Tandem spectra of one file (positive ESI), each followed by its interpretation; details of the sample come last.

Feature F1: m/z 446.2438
1) 70.065(570) <C4H8N+>
2) 84.044(230) <C4H6NO+>
3) 84.080(316) <C5H10N+>
4) 86.097(173) <C5H12N+>
5) 146.094(183) <C5H12N3O2+>
6) 147.114(192)
7) 229.120(195)
8) 244.166(999) <C11H22N3O3+>
9) 245.170(152)
10) 446.242(272) <C19H36N5O5S+ precursor>
Assignment: Ion formula probably C19H36N5O5S+. (p = 0.55). RT = 2.1 min

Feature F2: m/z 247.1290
1) 56.049(126) <C3H6N+>
2) 72.080(791) <C4H10N+>
3) 84.044(999) <C4H6NO+>
4) 85.028(54) <C4H5O2+>
5) 86.096(698) <C5H12N+>
6) 102.056(509) <C4H8NO2+>
7) 118.087(667) <C5H12NO2+>
8) 183.113(479) <C9H15N2O2+ (loss of CH2O2 + H2O)>
9) 184.117(67)
10) 229.119(119) <C10H17N2O4+ (loss of H2O)>
Assignment: [M+H]+ of C10H18N2O5; a weak lead is H-glu-val-oh, CC(C)C(NC(=O)C(N)CCC(=O)O)C(=O)O or something close to it. Likely class: Carboxylic acids and derivatives. (p = 0.63). RT = 2.1 min.
Chance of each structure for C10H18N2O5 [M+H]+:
H-glu-val-oh, CC(C)C(NC(=O)C(N)CCC(=O)O)C(=O)O (0.63)
gamma-glutamylvaline, CC(C)C(NC(=O)CCC(N)C(=O)O)C(=O)O (0.04)
other (0.33)

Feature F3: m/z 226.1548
1) 70.065(999) <C4H8N+>
2) 84.081(258) <C5H10N+>
3) 86.097(141) <C5H12N+>
4) 125.071(222) <C6H9N2O+>
5) 129.105(136)
6) 136.112(126) <C9H14N+ (loss of C2H6N2O2)>
7) 153.067(172) <C7H9N2O2+ (loss of C4H11N)>
8) 181.135(162) <C10H17N2O+ (loss of CH3NO)>
9) 209.129(513) <C11H17N2O2+ (loss of NH3)>
10) 226.155(274) <C11H20N3O2+ precursor>
Assignment: Ion formula probably C11H20N3O2+. (p = 0.83). RT = 2.2 min

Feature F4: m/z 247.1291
1) 55.054(117) <C4H7+>
2) 56.050(109) <C3H6N+>
3) 72.081(742) <C4H10N+>
4) 84.044(999) <C4H6NO+>
5) 85.049(72)
6) 86.097(415) <C5H12N+>
7) 102.055(248) <C4H8NO2+>
8) 118.087(575) <C5H12NO2+>
9) 138.093(60)
10) 183.113(497) <C9H15N2O2+ (loss of CH2O2 + H2O)>
Assignment: [M+H]+ of C10H18N2O5; a weak lead is H-glu-val-oh, CC(C)C(NC(=O)C(N)CCC(=O)O)C(=O)O or something close to it. Likely class: Carboxylic acids and derivatives. (p = 0.63). RT = 2.2 min.
Chance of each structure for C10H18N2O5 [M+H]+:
H-glu-val-oh, CC(C)C(NC(=O)C(N)CCC(=O)O)C(=O)O (0.63)
gamma-glutamylvaline, CC(C)C(NC(=O)CCC(N)C(=O)O)C(=O)O (0.04)
other (0.33)

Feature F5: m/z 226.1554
1) 70.065(999) <C4H8N+>
2) 84.081(592) <C5H10N+>
3) 86.096(387) <C5H12N+>
4) 106.067(153)
5) 110.072(170)
6) 125.072(266) <C6H9N2O+>
7) 154.073(338) <C7H10N2O2+•>
8) 155.081(185) <C7H11N2O2+ (loss of C4H9N)>
9) 209.131(502)
10) 226.158(237) <C11H20N3O2+ precursor>
Assignment: Ion formula probably C11H20N3O2+. (p = 0.87). RT = 2.2 min.
Chance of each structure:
Pilocarpine, CCC1C(=O)OCC1Cc1cncn1C as [M+NH4]+ (0.07)
NCCCCC1NC(=O)C2CCCN2C1=O as [M+H]+ (0.04)
other (0.89)

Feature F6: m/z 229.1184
1) 70.064(896) <C4H8N+>
2) 72.080(377) <C4H10N+>
3) 84.044(999) <C4H6NO+>
4) 84.079(166)
5) 86.096(240) <C5H12N+>
6) 102.055(266) <C4H8NO2+>
7) 110.071(226)
8) 118.088(274)
9) 120.064(351)
10) 183.114(226)
Assignment: C10H17N2O4+; most likely C10H16N2O4 as [M+H]+. No structure assigned. (p = 0.78). RT = 2.2 min.
Chance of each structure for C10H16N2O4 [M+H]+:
Pyroglutamylvaline, CC(C)C(NC(=O)C1CCC(=O)N1)C(=O)O (0.20)
other (0.80)

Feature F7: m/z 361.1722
1) 55.054(132) <C4H7+>
2) 72.080(999) <C4H10N+>
3) 84.044(231) <C4H6NO+>
4) 86.097(260) <C5H12N+>
5) 130.051(126) <C5H8NO3+>
6) 132.103(331) <C6H14NO2+>
7) 136.041(239) <C7H6NO2+>
8) 187.108(236) <C8H15N2O3+>
9) 245.077(181) <C9H13N2O6+>
10) 262.103(162) <C9H16N3O6+ (loss of C5H9NO)>
Assignment: [M+H]+ of C14H24N4O7; a weak lead is Val-Asn-Glu, CC(C)C(N)C(=O)NC(CC(N)=O)C(=O)NC(CCC(=O)O)C(=O)O or something close to it. (p = 0.51). RT = 2.2 min.
Chance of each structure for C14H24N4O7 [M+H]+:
Val-Asn-Glu, CC(C)C(N)C(=O)NC(CC(N)=O)C(=O)NC(CCC(=O)O)C(=O)O (0.42)
other (0.58)

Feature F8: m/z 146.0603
1) 65.038(182) <C5H5+ (loss of C4H3NO)>
2) 77.038(295) <C6H5+ (loss of C3H3NO)>
3) 84.080(499)
4) 91.055(180)
5) 105.045(295)
6) 118.067(215)
7) 119.050(106) <C8H7O+ (loss of HCN)>
8) 128.050(999) <C9H6N+ (loss of H2O)>
9) 129.055(100)
10) 146.061(575) <C9H8NO+ precursor>
Assignment: Ion formula C9H8NO+; adduct and structure open. A better scan would help confirm this. (p = 0.98). RT = 2.2 min

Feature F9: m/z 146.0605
1) 77.038(199)
2) 84.081(554)
3) 91.054(301) <C7H7+ (loss of C2HNO)>
4) 103.054(120) <C8H7+ (loss of HNCO)>
5) 105.045(130)
6) 117.059(100)
7) 118.065(261) <C8H8N+ (loss of CO)>
8) 119.050(182)
9) 128.050(912) <C9H6N+ (loss of H2O)>
10) 146.060(999) <C9H8NO+ precursor>
Assignment: Ion formula C9H8NO+; adduct and structure open. A better scan would help confirm this. (p = 0.98). RT = 2.2 min

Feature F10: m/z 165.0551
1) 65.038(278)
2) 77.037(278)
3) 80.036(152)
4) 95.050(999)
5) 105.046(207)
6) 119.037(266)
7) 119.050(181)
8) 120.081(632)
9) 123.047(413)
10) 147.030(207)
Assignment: Neutral losses: CH2O2 to 119.050. Fragments with one fitting formula: 95.050 C6H7O+. RT = 2.3 min

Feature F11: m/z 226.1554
1) 69.069(64) <C5H9+>
2) 70.065(564) <C4H8N+>
3) 84.080(228) <C5H10N+>
4) 86.096(105) <C5H12N+>
5) 125.071(428) <C6H9N2O+>
6) 153.066(61) <C7H9N2O2+ (loss of C4H11N)>
7) 154.073(134) <C7H10N2O2+•>
8) 209.130(999) <C11H17N2O2+ (loss of NH3)>
9) 210.134(87)
10) 226.156(148) <C11H20N3O2+ precursor>
Assignment: C11H20N3O2+; most likely C11H19N3O2 as [M+H]+. No structure assigned. (p = 0.79). RT = 2.3 min.
Chance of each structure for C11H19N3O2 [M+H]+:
NCCCCC1NC(=O)C2CCCN2C1=O (0.30)
other (0.70)

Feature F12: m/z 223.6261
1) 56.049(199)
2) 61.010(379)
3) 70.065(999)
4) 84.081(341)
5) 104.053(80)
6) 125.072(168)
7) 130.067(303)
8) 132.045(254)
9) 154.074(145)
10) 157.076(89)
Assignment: No confident match or formula. RT = 2.3 min

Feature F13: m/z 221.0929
1) 77.038(398) <C6H5+>
2) 84.044(130) <C4H6NO+>
3) 103.055(170) <C8H7+>
4) 104.051(344) <C7H6N+>
5) 105.046(150)
6) 130.065(999) <C9H8N+ (loss of C2H5NO3)>
7) 132.045(541) <C8H6NO+ (loss of C3H7NO2)>
8) 157.076(390) <C10H9N2+ (loss of CH2O2 + H2O)>
9) 158.060(490) <C10H8NO+ (loss of CH5NO2)>
10) 175.089(128)
Assignment: Ion formula probably C11H13N2O3+. (p = 0.60). RT = 2.3 min.
Chance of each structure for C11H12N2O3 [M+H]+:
Oxindolylalanine, NC(CC1C(=O)Nc2ccccc21)C(=O)O (0.10)
2-hydroxy-tryptophan, NC(Cc1c(O)[nH]c2ccccc12)C(=O)O (0.06)
other (0.84)

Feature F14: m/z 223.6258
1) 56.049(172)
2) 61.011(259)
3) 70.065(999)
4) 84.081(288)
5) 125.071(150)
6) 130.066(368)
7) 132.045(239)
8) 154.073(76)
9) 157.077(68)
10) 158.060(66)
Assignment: No confident match or formula. RT = 2.3 min

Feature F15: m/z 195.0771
1) 70.065(410) <C4H8N+>
2) 74.059(116) <C3H8NO+>
3) 81.048(111)
4) 84.044(183) <C4H6NO+>
5) 84.081(374)
6) 86.096(292)
7) 101.068(126)
8) 125.071(999) <C6H9N2O+ (loss of C3H2O2)>
9) 138.065(126)
10) 195.075(147) <C9H11N2O3+ precursor>
Assignment: Ion formula C9H11N2O3+; adduct and structure open. A better scan would help confirm this. (p = 0.97). RT = 2.3 min

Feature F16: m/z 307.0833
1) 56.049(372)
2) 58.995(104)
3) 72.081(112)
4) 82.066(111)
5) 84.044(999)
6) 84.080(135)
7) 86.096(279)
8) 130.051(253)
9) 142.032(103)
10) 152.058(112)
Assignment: Fragments with one fitting formula: 84.080 C5H10N+, 82.066 C5H8N+, 72.081 C4H10N+, 56.049 C3H6N+. RT = 2.3 min

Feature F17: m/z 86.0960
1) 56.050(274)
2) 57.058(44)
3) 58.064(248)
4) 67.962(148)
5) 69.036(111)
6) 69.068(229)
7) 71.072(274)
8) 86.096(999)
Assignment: Ion formula C5H12N+; adduct and structure open. A better scan would help confirm this. RT = 2.3 min

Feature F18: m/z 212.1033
1) 70.065(999) <C4H8N+>
2) 86.095(115)
3) 98.060(117) <C5H8NO+>
4) 125.071(965) <C6H9N2O+ (loss of C3H5NO2)>
5) 126.074(132)
6) 153.066(302) <C7H9N2O2+ (loss of C2H5NO)>
7) 169.076(97)
8) 170.084(83)
9) 195.078(794)
10) 198.081(102)
Assignment: C9H14N3O3+; most likely C9H13N3O3 as [M+H]+. No structure assigned. Likely class: Carboxylic acids and derivatives. A better scan would help confirm this. (p = 0.89). RT = 2.3 min.
Chance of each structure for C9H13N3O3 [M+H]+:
NC(=O)CC1NC(=O)C2CCCN2C1=O (in silico) (0.12)
other (0.88)

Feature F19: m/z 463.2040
1) 72.080(999) <C4H10N+>
2) 74.060(336) <C3H8NO+>
3) 84.044(405) <C4H6NO+>
4) 86.096(501) <C5H12N+>
5) 159.113(189) <C7H15N2O2+>
6) 189.086(174) <C7H13N2O4+>
7) 217.081(334) <C8H13N2O5+>
8) 247.129(280) <C10H19N2O5+>
9) 261.145(335) <C11H21N2O5+>
10) 262.148(184)
Assignment: C18H31N4O10+; most likely C18H30N4O10 as [M+H]+. No structure assigned. Likely class: Polypeptides. (p = 0.88). RT = 2.3 min

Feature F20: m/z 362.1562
1) 55.054(82) <C4H7+>
2) 72.080(699) <C4H10N+>
3) 84.044(212) <C4H6NO+>
4) 86.097(68) <C5H12N+>
5) 96.083(73)
6) 127.086(81) <C6H11N2O+>
7) 148.062(245)
8) 187.108(999) <C8H15N2O3+>
9) 188.112(98)
10) 263.088(99) <C9H15N2O7+ (loss of C5H9NO)>
Assignment: [M+H]+ of C14H23N3O8; a weak lead is Asp-Val-Glu, CC(C)C(NC(=O)C(N)CC(=O)O)C(=O)NC(CCC(=O)O)C(=O)O or something close to it. (p = 0.52). RT = 2.3 min.
Chance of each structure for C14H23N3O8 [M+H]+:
Asp-Val-Glu, CC(C)C(NC(=O)C(N)CC(=O)O)C(=O)NC(CCC(=O)O)C(=O)O (0.42)
Val-Asp-Glu, CC(C)C(N)C(=O)NC(CC(=O)O)C(=O)NC(CCC(=O)O)C(=O)O (0.07)
other (0.51)

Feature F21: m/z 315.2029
1) 70.064(736) <C4H8N+>
2) 84.080(208) <C5H10N+>
3) 86.096(678) <C5H12N+>
4) 97.029(241) <C5H5O2+>
5) 130.090(147)
6) 132.103(999) <C6H14NO2+>
7) 157.133(317) <C8H17N2O+>
8) 165.052(149)
9) 185.094(275)
10) 187.106(170)
Assignment: Ion formula probably C14H27N4O4+. (p = 0.60). RT = 2.3 min

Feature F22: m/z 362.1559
1) 55.053(167) <C4H7+>
2) 70.065(101) <C4H8N+>
3) 72.080(972) <C4H10N+>
4) 84.044(121) <C4H6NO+>
5) 127.086(137) <C6H11N2O+>
6) 130.049(117) <C5H8NO3+>
7) 133.060(96) <C4H9N2O3+>
8) 148.061(169) <C5H10NO4+>
9) 187.108(999) <C8H15N2O3+>
10) 227.066(127) <C9H11N2O5+>
Assignment: [M+H]+ of C14H23N3O8; a weak lead is Asp-Val-Glu, CC(C)C(NC(=O)C(N)CC(=O)O)C(=O)NC(CCC(=O)O)C(=O)O or something close to it. Likely class: Polypeptides. (p = 0.52). RT = 2.3 min.
Chance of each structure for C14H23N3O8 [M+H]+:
Asp-Val-Glu, CC(C)C(NC(=O)C(N)CC(=O)O)C(=O)NC(CCC(=O)O)C(=O)O (0.42)
Val-Asp-Glu, CC(C)C(N)C(=O)NC(CC(=O)O)C(=O)NC(CCC(=O)O)C(=O)O (0.07)
other (0.51)

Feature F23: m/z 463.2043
1) 72.080(999) <C4H10N+>
2) 74.060(278) <C3H8NO+>
3) 84.045(271) <C4H6NO+>
4) 86.096(629) <C5H12N+>
5) 148.061(195) <C5H10NO4+>
6) 217.082(592) <C8H13N2O5+>
7) 247.130(165)
8) 258.109(175) <C10H16N3O5+>
9) 261.145(329) <C11H21N2O5+>
10) 262.147(219)
Assignment: C18H31N4O10+; most likely C18H30N4O10 as [M+H]+. No structure assigned. Likely class: Polypeptides. (p = 0.89). RT = 2.4 min

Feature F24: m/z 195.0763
1) 70.065(876) <C4H8N+>
2) 84.044(217)
3) 84.079(359)
4) 85.084(132)
5) 86.096(491)
6) 98.066(104)
7) 125.071(999) <C6H9N2O+ (loss of C3H2O2)>
8) 153.066(253) <C7H9N2O2+ (loss of C2H2O)>
9) 167.090(111)
10) 179.096(154)
Assignment: C9H11N2O3+; most likely C9H10N2O3 as [M+H]+. No structure assigned. (p = 0.84). RT = 2.4 min

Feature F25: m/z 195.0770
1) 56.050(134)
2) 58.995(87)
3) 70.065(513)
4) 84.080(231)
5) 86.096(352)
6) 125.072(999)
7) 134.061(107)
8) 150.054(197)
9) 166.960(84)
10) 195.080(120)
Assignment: Ion formula C9H11N2O3+; adduct and structure open. A better scan would help confirm this. Some main peaks are unassigned, so the spectrum may be mixed. RT = 2.4 min

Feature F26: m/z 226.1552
1) 70.065(618) <C4H8N+>
2) 84.081(196) <C5H10N+>
3) 86.096(106) <C5H12N+>
4) 125.071(446) <C6H9N2O+>
5) 153.066(83) <C7H9N2O2+ (loss of C4H11N)>
6) 154.075(61)
7) 181.132(68)
8) 209.129(999) <C11H17N2O2+ (loss of NH3)>
9) 210.131(113)
10) 226.156(150) <C11H20N3O2+ precursor>
Assignment: C11H20N3O2+; most likely C11H19N3O2 as [M+H]+. No structure assigned. Likely class: Carboxylic acids and derivatives. (p = 0.80). RT = 2.4 min.
Chance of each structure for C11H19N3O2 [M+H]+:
NCCCCC1NC(=O)C2CCCN2C1=O (0.30)
other (0.70)

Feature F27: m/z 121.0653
1) 65.039(123) <C5H5+ (loss of C3H4O)>
2) 77.038(999) <C6H5+ (loss of C2H4O)>
3) 78.041(141)
4) 78.986(289)
5) 79.986(153)
6) 91.054(696) <C7H7+ (loss of CH2O)>
7) 93.072(382)
8) 103.054(767) <C8H7+ (loss of H2O)>
9) 105.045(380)
10) 121.066(444) <C8H9O+ precursor>
Assignment: Ion formula C8H9O+; adduct and structure open. A better scan would help confirm this. (p = 0.98). RT = 2.4 min

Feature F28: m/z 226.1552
1) 70.065(436) <C4H8N+>
2) 84.081(249) <C5H10N+>
3) 86.095(91)
4) 125.072(414) <C6H9N2O+>
5) 147.112(55) <C6H15N2O2+ (loss of C5H5N)>
6) 153.065(60) <C7H9N2O2+ (loss of C4H11N)>
7) 181.134(78) <C10H17N2O+ (loss of CH3NO)>
8) 209.129(999) <C11H17N2O2+ (loss of NH3)>
9) 210.133(108)
10) 226.156(160) <C11H20N3O2+ precursor>
Assignment: C11H20N3O2+; most likely C11H19N3O2 as [M+H]+. No structure assigned. Likely class: Carboxylic acids and derivatives. (p = 0.80). RT = 2.4 min.
Chance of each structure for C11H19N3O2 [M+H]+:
NCCCCC1NC(=O)C2CCCN2C1=O (0.30)
other (0.70)

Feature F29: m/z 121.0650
1) 51.022(278)
2) 65.038(492) <C5H5+ (loss of C3H4O)>
3) 74.060(137)
4) 77.038(844) <C6H5+ (loss of C2H4O)>
5) 78.984(676)
6) 91.054(733) <C7H7+ (loss of CH2O)>
7) 93.069(326)
8) 103.054(999) <C8H7+ (loss of H2O)>
9) 105.045(719)
10) 121.065(598) <C8H9O+ precursor>
Assignment: Ion formula C8H9O+; adduct and structure open. A better scan would help confirm this. (p = 0.98). RT = 2.4 min

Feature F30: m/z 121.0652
1) 60.974(125)
2) 77.038(968) <C6H5+ (loss of C2H4O)>
3) 78.983(194)
4) 80.982(110)
5) 91.054(874) <C7H7+ (loss of CH2O)>
6) 92.049(172)
7) 93.070(655) <C7H9+ (loss of CO)>
8) 103.054(999) <C8H7+ (loss of H2O)>
9) 105.044(774)
10) 121.065(792) <C8H9O+ precursor>
Assignment: Ion formula C8H9O+; adduct and structure open. A better scan would help confirm this. (p = 0.98). RT = 2.4 min

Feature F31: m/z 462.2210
1) 72.080(416) <C4H10N+>
2) 84.044(437) <C4H6NO+>
3) 86.096(999) <C5H12N+>
4) 147.077(174) <C5H11N2O3+>
5) 148.061(301) <C5H10NO4+>
6) 159.113(267) <C7H15N2O2+>
7) 217.082(194) <C8H13N2O5+>
8) 241.083(175) <C10H13N2O5+>
9) 258.109(223) <C10H16N3O5+>
10) 261.145(661) <C11H21N2O5+>
Assignment: C18H32N5O9+; most likely C18H31N5O9 as [M+H]+. No structure assigned. A better scan would help confirm this. (p = 0.89). RT = 2.4 min.
Chance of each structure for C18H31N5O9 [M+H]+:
CC(C)C(NC(=O)C(N)CO)C(=O)NC(CCC(=O)O)C(=O)NC(CCC(N)=O)C(=O)O (in silico) (0.10)
other (0.90)

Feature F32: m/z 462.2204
1) 72.080(379) <C4H10N+>
2) 84.044(423) <C4H6NO+>
3) 86.096(999) <C5H12N+>
4) 130.050(152) <C5H8NO3+>
5) 147.077(188) <C5H11N2O3+>
6) 148.061(238) <C5H10NO4+>
7) 159.113(298) <C7H15N2O2+>
8) 187.108(168) <C8H15N2O3+>
9) 258.110(184) <C10H16N3O5+>
10) 261.144(657) <C11H21N2O5+>
Assignment: C18H32N5O9+; most likely C18H31N5O9 as [M+H]+. No structure assigned. A better scan would help confirm this. (p = 0.91). RT = 2.4 min.
Chance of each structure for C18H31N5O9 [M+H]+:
CC(C)C(NC(=O)C(N)CO)C(=O)NC(CCC(=O)O)C(=O)NC(CCC(N)=O)C(=O)O (in silico) (0.11)
other (0.89)

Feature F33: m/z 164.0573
1) 53.013(136) <C2HN2+>
2) 68.023(266)
3) 69.045(168) <C3H5N2+ (loss of C3HN3O)>
4) 88.996(134)
5) 92.024(210) <C4H2N3+ (loss of C2H4N2O)>
6) 95.048(217) <C4H5N3+•>
7) 119.034(292)
8) 121.052(339) <C5H5N4+ (loss of HNCO)>
9) 147.031(460)
10) 164.056(999) <C6H6N5O+ precursor>
Assignment: C6H6N5O+; most likely C6H5N5O as [M+H]+. No structure assigned. A better scan would help confirm this. (p = 0.91). RT = 2.4 min.
Chance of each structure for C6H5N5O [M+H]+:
Pterin, Nc1nc(O)c2nccnc2n1 (0.39)
4-amino-3H-pteridin-2-one, Nc1[nH]c(=O)nc2nccnc12 (0.15)
4-amino-3H-pyrimido[4,5-d]pyridazin-2-one, Nc1[nH]c(=O)nc2cnncc12 (0.04)
other (0.42)

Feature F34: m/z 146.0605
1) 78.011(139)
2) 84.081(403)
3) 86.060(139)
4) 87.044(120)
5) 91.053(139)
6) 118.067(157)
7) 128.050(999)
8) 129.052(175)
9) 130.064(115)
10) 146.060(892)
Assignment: Ion formula C9H8NO+; adduct and structure open. May be an in-source fragment. RT = 2.4 min

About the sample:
Organism or sample type: Pseudomonas aeruginosa
MS platform: timsTOF Pro
Preparation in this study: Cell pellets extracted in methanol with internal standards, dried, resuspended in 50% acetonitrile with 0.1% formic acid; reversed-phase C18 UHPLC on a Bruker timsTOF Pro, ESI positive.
Sample: material: bacterial cell pellet; medium: LB medium; strain: isolate MHH16563; method: reversed-phase C18 LC-MS, ESI positive, timsTOF Pro; time: grown to OD600 about 2; extract: methanol
Title: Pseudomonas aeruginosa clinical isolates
Tags: Pseudomonas aeruginosa
